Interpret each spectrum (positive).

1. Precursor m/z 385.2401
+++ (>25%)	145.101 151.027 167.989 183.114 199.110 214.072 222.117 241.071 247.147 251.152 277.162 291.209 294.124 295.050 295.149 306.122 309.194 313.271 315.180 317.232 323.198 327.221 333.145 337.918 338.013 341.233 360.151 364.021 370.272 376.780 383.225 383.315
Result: Ion formula probably C24H33O4+. A better scan would help confirm this. Retention 387 s.

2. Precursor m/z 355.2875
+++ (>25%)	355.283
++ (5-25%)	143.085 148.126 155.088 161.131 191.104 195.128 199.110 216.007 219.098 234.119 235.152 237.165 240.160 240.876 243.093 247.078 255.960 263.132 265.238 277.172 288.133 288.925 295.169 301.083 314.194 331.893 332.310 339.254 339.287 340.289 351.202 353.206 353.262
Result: Ion formula probably C21H39O4+. A better scan would help confirm this. Retention 399 s.

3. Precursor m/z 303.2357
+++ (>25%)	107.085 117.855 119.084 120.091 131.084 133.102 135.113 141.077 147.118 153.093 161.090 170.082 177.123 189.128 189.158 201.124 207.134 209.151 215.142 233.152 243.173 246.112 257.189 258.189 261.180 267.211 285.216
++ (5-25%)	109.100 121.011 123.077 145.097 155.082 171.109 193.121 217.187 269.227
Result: Ion formula probably C20H31O2+. A better scan would help confirm this. Retention 455 s.

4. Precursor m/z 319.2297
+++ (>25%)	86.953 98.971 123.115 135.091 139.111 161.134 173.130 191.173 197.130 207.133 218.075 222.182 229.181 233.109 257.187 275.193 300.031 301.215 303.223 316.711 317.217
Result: Ion formula probably C20H31O3+. A better scan would help confirm this. Retention 458 s.

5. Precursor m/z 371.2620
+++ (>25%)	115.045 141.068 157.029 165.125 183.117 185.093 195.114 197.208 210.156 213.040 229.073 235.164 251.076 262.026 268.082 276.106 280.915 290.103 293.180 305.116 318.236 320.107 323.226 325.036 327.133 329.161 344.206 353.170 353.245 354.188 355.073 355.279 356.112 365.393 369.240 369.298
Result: Ion formula probably C24H35O3+. A better scan would help confirm this. Retention 479 s.

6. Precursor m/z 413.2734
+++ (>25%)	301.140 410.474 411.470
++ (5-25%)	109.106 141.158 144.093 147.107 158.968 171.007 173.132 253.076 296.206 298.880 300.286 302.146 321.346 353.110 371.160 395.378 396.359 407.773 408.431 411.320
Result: Ion formula probably C26H37O4+. May be an in-source fragment. Retention 608 s.

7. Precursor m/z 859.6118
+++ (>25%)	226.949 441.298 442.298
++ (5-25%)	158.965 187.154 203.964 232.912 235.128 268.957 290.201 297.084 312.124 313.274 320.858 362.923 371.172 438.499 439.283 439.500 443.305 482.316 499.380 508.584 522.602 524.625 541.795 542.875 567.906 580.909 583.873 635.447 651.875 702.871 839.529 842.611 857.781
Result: Composition C52H84NaO8+; not identified further. A better scan would help confirm this. Some main peaks are unassigned, so the spectrum may be mixed. Retention 645 s.

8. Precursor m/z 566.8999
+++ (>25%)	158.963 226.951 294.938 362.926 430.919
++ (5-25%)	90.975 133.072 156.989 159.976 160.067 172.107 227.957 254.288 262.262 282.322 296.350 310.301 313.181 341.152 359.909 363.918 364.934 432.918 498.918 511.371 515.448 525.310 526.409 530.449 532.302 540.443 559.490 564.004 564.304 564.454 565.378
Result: Likely inorganic or metal-containing ion. A better scan would help confirm this. Retention 653 s.

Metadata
Source: Cyanobacteria
Mass spectrometer: maXis
Preparation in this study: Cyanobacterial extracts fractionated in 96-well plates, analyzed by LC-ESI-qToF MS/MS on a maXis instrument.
This injection: method: LC-ESI-qToF MS/MS, maXis
Project: Cyanobacteria
Accession: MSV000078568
